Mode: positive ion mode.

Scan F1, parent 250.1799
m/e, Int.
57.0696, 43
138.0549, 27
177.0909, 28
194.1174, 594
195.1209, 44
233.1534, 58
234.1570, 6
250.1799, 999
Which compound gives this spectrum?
Tentatively 3,5-ditert-butyl-4-hydroxybenzamide, CC(C)(C)c1cc(C(N)=O)cc(C(C)(C)C)c1O (C15H23NO2, [M+H]+). Estimated probability 0.61. tR 14.2 min.
Possible structures for C15H23NO2 [M+H]+ (probability): 3,5-ditert-butyl-4-hydroxybenzamide, CC(C)(C)c1cc(C(N)=O)cc(C(C)(C)C)c1O, p=0.61; 2,3-ditert-butyl-4-hydroxybenzamide, CC(C)(C)c1c(O)ccc(C(N)=O)c1C(C)(C)C, p=0.04; something else, p=0.35
Annotated peaks: 57.0696 C4H9+; 138.0549 C7H8NO2+; 177.0909 C11H13O2+ (loss of C4H11N); 194.1174 C11H16NO2+ (loss of C4H8); 233.1534 C15H21O2+ (loss of NH3); 250.1799 C15H24NO2+ (precursor)

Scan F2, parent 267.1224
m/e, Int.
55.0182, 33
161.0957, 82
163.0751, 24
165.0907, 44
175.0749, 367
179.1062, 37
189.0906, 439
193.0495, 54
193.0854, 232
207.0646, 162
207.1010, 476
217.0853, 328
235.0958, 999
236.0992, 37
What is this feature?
Ion C14H19O5+, likely [M+H]+ of C14H18O5; structure open. Estimated probability 0.88. tR 14.5 min.
Annotated peaks: 161.0957 C11H13O+; 165.0907 C10H13O2+; 175.0749 C11H11O2+ (loss of C3H8O3); 189.0906 C12H13O2+ (loss of C2H6O3); 193.0495 C10H9O4+ (loss of C4H10O); 193.0854 C11H13O3+ (loss of C3H6O2); 207.0646 C11H11O4+ (loss of C3H8O); 207.1010 C12H15O3+ (loss of C2H4O2); 217.0853 C13H13O3+ (loss of CH6O2); 235.0958 C13H15O4+ (loss of CH4O)

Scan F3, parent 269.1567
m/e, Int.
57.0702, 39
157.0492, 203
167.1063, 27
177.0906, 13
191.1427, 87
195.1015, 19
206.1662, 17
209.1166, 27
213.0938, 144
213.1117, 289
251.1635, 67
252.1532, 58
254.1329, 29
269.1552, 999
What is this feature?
Ion C15H25O2S+, likely [M+H]+ of C15H24O2S; structure open. tR 14.8 min.

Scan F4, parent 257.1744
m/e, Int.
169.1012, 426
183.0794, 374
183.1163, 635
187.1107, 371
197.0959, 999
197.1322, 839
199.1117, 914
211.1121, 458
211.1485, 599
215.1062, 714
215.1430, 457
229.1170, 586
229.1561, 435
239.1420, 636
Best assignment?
Best ion formula, uncertain: C14H25O4+. This spectrum alone may not be enough to confirm it. tR 14.8 min.

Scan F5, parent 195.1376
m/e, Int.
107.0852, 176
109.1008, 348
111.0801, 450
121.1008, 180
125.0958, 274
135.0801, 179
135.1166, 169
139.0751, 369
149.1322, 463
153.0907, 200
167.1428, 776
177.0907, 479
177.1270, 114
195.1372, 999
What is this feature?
Ion C12H19O2+, likely [M+H]+ of C12H18O2; structure open. Estimated probability 0.83. tR 14.9 min.
Annotated peaks: 107.0852 C8H11+ (loss of C4H8O2); 109.1008 C8H13+ (loss of C4H6O2); 111.0801 C7H11O+ (loss of C5H8O); 121.1008 C9H13+ (loss of C3H6O2); 125.0958 C8H13O+ (loss of C4H6O); 135.0801 C9H11O+ (loss of C3H8O); 135.1166 C10H15+ (loss of C2H4O2); 139.0751 C8H11O2+ (loss of C4H8); 149.1322 C11H17+ (loss of CH2O2); 153.0907 C9H13O2+ (loss of C3H6); 167.1428 C11H19O+ (loss of CO); 177.1270 C12H17O+ (loss of H2O); 195.1372 C12H19O2+ (precursor)

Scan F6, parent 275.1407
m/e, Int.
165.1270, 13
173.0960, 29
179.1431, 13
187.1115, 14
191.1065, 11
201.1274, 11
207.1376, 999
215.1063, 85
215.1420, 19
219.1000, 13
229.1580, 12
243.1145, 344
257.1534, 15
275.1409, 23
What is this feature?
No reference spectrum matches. Ranked ion formulas (unconfirmed): C15H24KO2+ 0.12. Neutral losses: CH4O to 243.1145. tR 15.1 min.

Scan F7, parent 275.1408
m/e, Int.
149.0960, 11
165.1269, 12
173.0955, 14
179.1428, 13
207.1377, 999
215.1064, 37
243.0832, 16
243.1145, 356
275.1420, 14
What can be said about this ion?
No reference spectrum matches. Ranked ion formulas (unconfirmed): C15H24KO2+ 0.12. Neutral losses: CH4O to 243.1145. tR 15.1 min.

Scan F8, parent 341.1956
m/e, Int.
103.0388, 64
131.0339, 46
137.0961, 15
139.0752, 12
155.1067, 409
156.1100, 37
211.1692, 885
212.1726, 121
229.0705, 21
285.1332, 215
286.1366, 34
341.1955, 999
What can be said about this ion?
Best ion formula, uncertain: C18H29O6+. Another ion of the same compound would help confirm this. Estimated probability 0.83. tR 15.1 min.
Annotated peaks: 103.0388 C4H7O3+; 131.0339 C5H7O4+; 155.1067 C9H15O2+; 211.1692 C13H23O2+; 285.1332 C14H21O6+ (loss of C4H8); 341.1955 C18H29O6+ (precursor)

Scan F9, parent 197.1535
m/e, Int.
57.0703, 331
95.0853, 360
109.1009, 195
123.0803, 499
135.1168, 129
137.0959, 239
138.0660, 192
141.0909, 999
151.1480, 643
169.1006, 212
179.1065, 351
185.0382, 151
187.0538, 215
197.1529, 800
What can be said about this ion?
Ion C12H21O2+, likely [M+H]+ of C12H20O2; structure open. Estimated probability 0.87. tR 15.1 min.
Annotated peaks: 57.0703 C4H9+; 95.0853 C7H11+; 109.1009 C8H13+ (loss of C4H8O2); 123.0803 C8H11O+ (loss of C4H10O); 135.1168 C10H15+ (loss of C2H6O2); 137.0959 C9H13O+ (loss of C3H8O); 141.0909 C8H13O2+ (loss of C4H8); 151.1480 C11H19+ (loss of CH2O2); 197.1529 C12H21O2+ (precursor)

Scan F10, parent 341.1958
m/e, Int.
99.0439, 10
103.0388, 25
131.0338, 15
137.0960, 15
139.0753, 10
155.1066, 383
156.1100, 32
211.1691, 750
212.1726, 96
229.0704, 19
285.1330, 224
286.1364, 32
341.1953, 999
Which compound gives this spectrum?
Best ion formula, uncertain: C18H29O6+. Another ion of the same compound would help confirm this. Estimated probability 0.72. tR 15.1 min.
Annotated peaks: 155.1066 C9H15O2+; 211.1691 C13H23O2+; 285.1330 C14H21O6+ (loss of C4H8); 341.1953 C18H29O6+ (precursor)

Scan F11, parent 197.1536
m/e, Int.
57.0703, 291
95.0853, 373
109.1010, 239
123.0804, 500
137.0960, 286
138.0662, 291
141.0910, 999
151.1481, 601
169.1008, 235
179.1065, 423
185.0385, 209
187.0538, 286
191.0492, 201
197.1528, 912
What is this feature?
Ion C12H21O2+, likely [M+H]+ of C12H20O2; structure open. Estimated probability 0.87. tR 15.1 min.
Annotated peaks: 57.0703 C4H9+; 95.0853 C7H11+; 109.1010 C8H13+ (loss of C4H8O2); 123.0804 C8H11O+ (loss of C4H10O); 137.0960 C9H13O+ (loss of C3H8O); 141.0910 C8H13O2+ (loss of C4H8); 151.1481 C11H19+ (loss of CH2O2); 197.1528 C12H21O2+ (precursor)

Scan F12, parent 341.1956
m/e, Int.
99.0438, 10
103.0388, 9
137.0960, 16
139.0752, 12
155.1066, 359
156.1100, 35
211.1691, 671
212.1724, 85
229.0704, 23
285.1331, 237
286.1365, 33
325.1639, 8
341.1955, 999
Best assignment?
Best ion formula, uncertain: C18H29O6+. Another ion of the same compound would help confirm this. Estimated probability 0.87. tR 15.4 min.
Annotated peaks: 155.1066 C9H15O2+; 211.1691 C13H23O2+; 285.1331 C14H21O6+ (loss of C4H8); 341.1955 C18H29O6+ (precursor)

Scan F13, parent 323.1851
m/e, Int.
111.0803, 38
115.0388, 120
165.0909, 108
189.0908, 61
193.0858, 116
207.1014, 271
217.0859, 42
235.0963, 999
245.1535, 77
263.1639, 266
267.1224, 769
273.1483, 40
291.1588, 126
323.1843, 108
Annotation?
Ion C18H27O5+, likely [M+H]+ of C18H26O5; structure open. Estimated probability 0.85. tR 15.4 min.
Annotated peaks: 115.0388 C5H7O3+; 165.0909 C10H13O2+; 189.0908 C12H13O2+; 193.0858 C11H13O3+; 207.1014 C12H15O3+; 235.0963 C13H15O4+ (loss of C5H12O); 245.1535 C16H21O2+ (loss of C2H6O3); 263.1639 C16H23O3+ (loss of C2H4O2); 267.1224 C14H19O5+ (loss of C4H8); 273.1483 C17H21O3+ (loss of CH6O2); 291.1588 C17H23O4+ (loss of CH4O); 323.1843 C18H27O5+ (precursor)

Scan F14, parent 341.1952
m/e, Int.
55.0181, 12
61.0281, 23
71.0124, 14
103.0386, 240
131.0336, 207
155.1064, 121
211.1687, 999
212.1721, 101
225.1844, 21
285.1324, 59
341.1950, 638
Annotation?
Best ion formula, uncertain: C18H29O6+. Another ion of the same compound would help confirm this. Estimated probability 0.55. tR 15.8 min.
Annotated peaks: 103.0386 C4H7O3+; 131.0336 C5H7O4+; 155.1064 C9H15O2+; 211.1687 C13H23O2+; 285.1324 C14H21O6+ (loss of C4H8); 341.1950 C18H29O6+ (precursor)

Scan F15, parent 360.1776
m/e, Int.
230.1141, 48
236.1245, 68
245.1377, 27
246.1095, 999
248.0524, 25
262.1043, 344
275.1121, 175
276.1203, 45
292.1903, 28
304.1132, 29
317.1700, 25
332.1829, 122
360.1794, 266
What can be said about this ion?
Best ion formula, uncertain: C18H27NNaO5+. Estimated probability 0.64. tR 15.9 min.
Annotated peaks: 230.1141 C12H17NNaO2+; 236.1245 C11H19NNaO3+; 246.1095 C12H17NNaO3+; 262.1043 C12H17NNaO4+ (loss of C6H10O); 275.1121 C13H18NNaO4+•; 276.1203 C13H19NNaO4+ (loss of C5H8O); 332.1829 C17H27NNaO4+ (loss of CO); 360.1794 C18H27NNaO5+ (precursor)

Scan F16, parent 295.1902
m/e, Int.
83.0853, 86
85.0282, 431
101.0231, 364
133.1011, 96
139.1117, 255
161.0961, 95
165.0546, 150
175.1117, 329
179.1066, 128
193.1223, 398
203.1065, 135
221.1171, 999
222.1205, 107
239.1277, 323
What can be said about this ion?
Ion C17H27O4+, likely [M+H]+ of C17H26O4; structure open. Estimated probability 0.87. tR 16.0 min.
Annotated peaks: 83.0853 C6H11+; 85.0282 C4H5O2+; 101.0231 C4H5O3+; 133.1011 C10H13+; 139.1117 C9H15O+; 161.0961 C11H13O+; 165.0546 C9H9O3+; 175.1117 C12H15O+; 179.1066 C11H15O2+; 193.1223 C12H17O2+; 221.1171 C13H17O3+ (loss of C4H10O); 239.1277 C13H19O4+ (loss of C4H8)

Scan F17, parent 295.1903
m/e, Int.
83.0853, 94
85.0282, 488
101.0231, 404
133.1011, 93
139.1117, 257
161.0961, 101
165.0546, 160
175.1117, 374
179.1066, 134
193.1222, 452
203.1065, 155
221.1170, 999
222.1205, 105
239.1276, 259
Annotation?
Ion C17H27O4+, likely [M+H]+ of C17H26O4; structure open. Estimated probability 0.87. tR 16.0 min.
Annotated peaks: 83.0853 C6H11+; 85.0282 C4H5O2+; 101.0231 C4H5O3+; 133.1011 C10H13+; 139.1117 C9H15O+; 161.0961 C11H13O+; 165.0546 C9H9O3+; 175.1117 C12H15O+; 179.1066 C11H15O2+; 193.1222 C12H17O2+; 221.1170 C13H17O3+ (loss of C4H10O); 239.1276 C13H19O4+ (loss of C4H8)

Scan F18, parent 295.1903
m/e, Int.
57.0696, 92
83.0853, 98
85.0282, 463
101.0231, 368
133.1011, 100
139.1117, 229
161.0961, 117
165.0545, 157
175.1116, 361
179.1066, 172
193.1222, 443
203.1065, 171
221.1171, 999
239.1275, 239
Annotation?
Ion C17H27O4+, likely [M+H]+ of C17H26O4; structure open. Estimated probability 0.87. tR 16.2 min.
Annotated peaks: 57.0696 C4H9+; 83.0853 C6H11+; 85.0282 C4H5O2+; 101.0231 C4H5O3+; 133.1011 C10H13+; 139.1117 C9H15O+; 161.0961 C11H13O+; 165.0545 C9H9O3+; 175.1116 C12H15O+; 179.1066 C11H15O2+; 193.1222 C12H17O2+; 221.1171 C13H17O3+ (loss of C4H10O); 239.1275 C13H19O4+ (loss of C4H8)

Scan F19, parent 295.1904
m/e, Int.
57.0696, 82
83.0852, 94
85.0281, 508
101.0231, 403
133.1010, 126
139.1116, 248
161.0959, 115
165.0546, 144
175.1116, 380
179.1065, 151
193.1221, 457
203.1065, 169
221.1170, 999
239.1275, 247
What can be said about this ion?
Ion C17H27O4+, likely [M+H]+ of C17H26O4; structure open. Estimated probability 0.87. tR 16.2 min.
Annotated peaks: 57.0696 C4H9+; 83.0852 C6H11+; 85.0281 C4H5O2+; 101.0231 C4H5O3+; 133.1010 C10H13+; 139.1116 C9H15O+; 161.0959 C11H13O+; 165.0546 C9H9O3+; 175.1116 C12H15O+; 179.1065 C11H15O2+; 193.1221 C12H17O2+; 221.1170 C13H17O3+ (loss of C4H10O); 239.1275 C13H19O4+ (loss of C4H8)

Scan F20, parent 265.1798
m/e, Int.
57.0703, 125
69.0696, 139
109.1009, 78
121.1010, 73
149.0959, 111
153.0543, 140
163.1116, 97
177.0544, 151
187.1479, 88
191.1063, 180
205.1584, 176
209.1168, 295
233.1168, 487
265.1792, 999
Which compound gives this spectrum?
Ion formula C16H25O3+; adduct and structure open. Estimated probability 0.99. tR 16.3 min.
Annotated peaks: 57.0703 C4H9+; 69.0696 C5H9+; 109.1009 C8H13+; 121.1010 C9H13+; 149.0959 C10H13O+; 153.0543 C8H9O3+; 163.1116 C11H15O+; 187.1479 C14H19+ (loss of C2H6O3); 191.1063 C12H15O2+ (loss of C4H10O); 205.1584 C14H21O+ (loss of C2H4O2); 209.1168 C12H17O3+ (loss of C4H8); 265.1792 C16H25O3+ (precursor)

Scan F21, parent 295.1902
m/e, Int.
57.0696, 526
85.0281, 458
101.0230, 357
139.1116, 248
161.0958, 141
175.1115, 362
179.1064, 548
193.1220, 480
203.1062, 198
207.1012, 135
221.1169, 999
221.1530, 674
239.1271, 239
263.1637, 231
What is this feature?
Ion C17H27O4+, likely [M+H]+ of C17H26O4; structure open. Estimated probability 0.89. tR 16.3 min.
Possible structures for C17H26O4 [M+H]+ (probability): COC(=O)CC1(O)C=C(C(C)(C)C)C(=O)C(C(C)(C)C)=C1, p=0.19; CC(C)(C)C1=CC(O)(CCC(=O)O)C=C(C(C)(C)C)C1=O, p=0.13; CC(C)COC(=O)C#CC1C(C)(C)C1(C(=O)O)C(C)(C)C, p=0.03; something else, p=0.65
Annotated peaks: 57.0696 C4H9+; 85.0281 C4H5O2+; 101.0230 C4H5O3+; 139.1116 C9H15O+; 161.0958 C11H13O+; 175.1115 C12H15O+; 179.1064 C11H15O2+; 193.1220 C12H17O2+; 207.1012 C12H15O3+ (loss of C5H12O); 221.1169 C13H17O3+ (loss of C4H10O); 221.1530 C14H21O2+ (loss of C3H6O2); 239.1271 C13H19O4+ (loss of C4H8); 263.1637 C16H23O3+ (loss of CH4O)

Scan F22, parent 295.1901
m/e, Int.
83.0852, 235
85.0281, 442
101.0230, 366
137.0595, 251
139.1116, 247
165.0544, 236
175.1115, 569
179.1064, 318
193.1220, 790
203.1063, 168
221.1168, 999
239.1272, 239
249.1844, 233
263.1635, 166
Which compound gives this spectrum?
Ion C17H27O4+, likely [M+H]+ of C17H26O4; structure open. Estimated probability 0.86. tR 16.5 min.
Annotated peaks: 83.0852 C6H11+; 85.0281 C4H5O2+; 101.0230 C4H5O3+; 137.0595 C8H9O2+; 139.1116 C9H15O+; 165.0544 C9H9O3+; 175.1115 C12H15O+; 179.1064 C11H15O2+; 193.1220 C12H17O2+; 221.1168 C13H17O3+ (loss of C4H10O); 239.1272 C13H19O4+ (loss of C4H8); 249.1844 C16H25O2+ (loss of CH2O2); 263.1635 C16H23O3+ (loss of CH4O)

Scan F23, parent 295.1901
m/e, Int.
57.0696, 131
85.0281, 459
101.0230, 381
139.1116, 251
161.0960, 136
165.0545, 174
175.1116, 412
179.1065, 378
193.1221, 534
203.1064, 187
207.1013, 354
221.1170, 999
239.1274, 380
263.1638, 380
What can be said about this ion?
Ion C17H27O4+, likely [M+H]+ of C17H26O4; structure open. Estimated probability 0.85. tR 16.5 min.
Annotated peaks: 57.0696 C4H9+; 85.0281 C4H5O2+; 101.0230 C4H5O3+; 139.1116 C9H15O+; 161.0960 C11H13O+; 165.0545 C9H9O3+; 175.1116 C12H15O+; 179.1065 C11H15O2+; 193.1221 C12H17O2+; 207.1013 C12H15O3+ (loss of C5H12O); 221.1170 C13H17O3+ (loss of C4H10O); 239.1274 C13H19O4+ (loss of C4H8); 263.1638 C16H23O3+ (loss of CH4O)

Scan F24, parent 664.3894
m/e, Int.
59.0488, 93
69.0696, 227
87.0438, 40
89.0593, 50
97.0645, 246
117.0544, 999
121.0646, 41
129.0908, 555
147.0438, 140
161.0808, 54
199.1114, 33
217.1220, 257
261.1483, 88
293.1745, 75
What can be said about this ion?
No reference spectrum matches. Ranked ion formulas (unconfirmed): C32H58NO13+ 0.75. Top candidate: [M+NH4]+ of C32H54O13. Under C32H58NO13+: assigned ions: 293.1745 C17H25O4+, 261.1483 C16H21O3+, 217.1220 C14H17O2+, 161.0808 C7H13O4+, 147.0438 C9H7O2+, 129.0908 C7H13O2+, 121.0646 C8H9O+, 117.0544 C5H9O3+, 97.0645 C6H9O+, 89.0593 C4H9O2+, 69.0696 C5H9+, 59.0488 C3H7O+. tR 16.6 min.

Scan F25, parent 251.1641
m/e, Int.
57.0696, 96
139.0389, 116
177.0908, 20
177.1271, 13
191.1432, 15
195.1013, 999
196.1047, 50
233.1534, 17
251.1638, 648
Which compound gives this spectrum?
[M+H]+ of C15H22O3; a weak lead is 3,5-Di-Tert-Butyl-4-Hydroxybenzoic Acid, CC(C)(C)c1cc(C(=O)O)cc(C(C)(C)C)c1O or something close to it. Estimated probability 0.57. tR 16.8 min.
Possible structures for C15H22O3 [M+H]+ (probability): 3,5-Di-Tert-Butyl-4-Hydroxybenzoic Acid, CC(C)(C)c1cc(C(=O)O)cc(C(C)(C)C)c1O, p=0.28; something else, p=0.72
Annotated peaks: 57.0696 C4H9+; 139.0389 C7H7O3+; 195.1013 C11H15O3+ (loss of C4H8); 251.1638 C15H23O3+ (precursor)

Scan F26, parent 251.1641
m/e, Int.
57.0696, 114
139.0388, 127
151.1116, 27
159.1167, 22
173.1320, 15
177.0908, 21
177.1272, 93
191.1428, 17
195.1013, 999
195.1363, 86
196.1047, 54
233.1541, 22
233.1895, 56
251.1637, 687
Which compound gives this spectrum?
[M+H]+ of C15H22O3; a weak lead is 3,5-Di-Tert-Butyl-4-Hydroxybenzoic Acid, CC(C)(C)c1cc(C(=O)O)cc(C(C)(C)C)c1O or something close to it. Class: Benzene and substituted derivatives. Estimated probability 0.55. tR 16.8 min.
Possible structures for C15H22O3 [M+H]+ (probability): 3,5-Di-Tert-Butyl-4-Hydroxybenzoic Acid, CC(C)(C)c1cc(C(=O)O)cc(C(C)(C)C)c1O, p=0.27; something else, p=0.73
Annotated peaks: 57.0696 C4H9+; 139.0388 C7H7O3+; 177.1272 C12H17O+ (loss of C3H6O2); 195.1013 C11H15O3+ (loss of C4H8); 251.1637 C15H23O3+ (precursor)

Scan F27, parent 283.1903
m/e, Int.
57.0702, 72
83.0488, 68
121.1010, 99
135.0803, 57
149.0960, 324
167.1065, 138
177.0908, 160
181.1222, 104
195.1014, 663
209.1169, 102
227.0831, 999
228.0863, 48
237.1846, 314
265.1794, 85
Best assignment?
Ion C16H27O4+, likely [M+H]+ of C16H26O4; structure open. Estimated probability 0.96. tR 16.8 min.
Annotated peaks: 57.0702 C4H9+; 83.0488 C5H7O+; 121.1010 C9H13+; 135.0803 C9H11O+; 149.0960 C10H13O+; 167.1065 C10H15O2+; 181.1222 C11H17O2+; 195.1014 C11H15O3+ (loss of C5H12O); 209.1169 C12H17O3+ (loss of C4H10O); 237.1846 C15H25O2+ (loss of CH2O2); 265.1794 C16H25O3+ (loss of H2O)

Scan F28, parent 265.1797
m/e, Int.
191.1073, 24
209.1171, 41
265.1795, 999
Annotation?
Ion formula C16H25O3+; adduct and structure open. A better scan would help confirm this. Estimated probability 0.97. tR 16.8 min.
Annotated peaks: 209.1171 C12H17O3+ (loss of C4H8); 265.1795 C16H25O3+ (precursor)

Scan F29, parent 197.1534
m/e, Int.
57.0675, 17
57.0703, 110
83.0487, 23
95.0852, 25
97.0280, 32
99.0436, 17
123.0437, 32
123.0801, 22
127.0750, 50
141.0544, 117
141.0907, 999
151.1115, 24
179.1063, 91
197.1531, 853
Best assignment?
Ion C12H21O2+, likely [M+H]+ of C12H20O2; structure open. Estimated probability 0.88. tR 16.9 min.
Annotated peaks: 57.0703 C4H9+; 127.0750 C7H11O2+ (loss of C5H10); 141.0907 C8H13O2+ (loss of C4H8); 197.1531 C12H21O2+ (precursor)

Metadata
Organism or sample type: Ostreopsis
MS platform: LTQ Orbitrap Elite
Study design: Non-targeted LC-MS/MS of the exometabolome of an Ostreopsis dinoflagellate culture. Supernatant was extracted on PPL cartridges at pH 2 and pH 8 and compared with blanks and a palytoxin standard.
Material: culture supernatant
Extract: PPL solid phase extraction at pH 2
Study: Non-targted LC-MS/MS of Ostreopsis exometabolome from culture PPL extracts and PLTX standard
MassIVE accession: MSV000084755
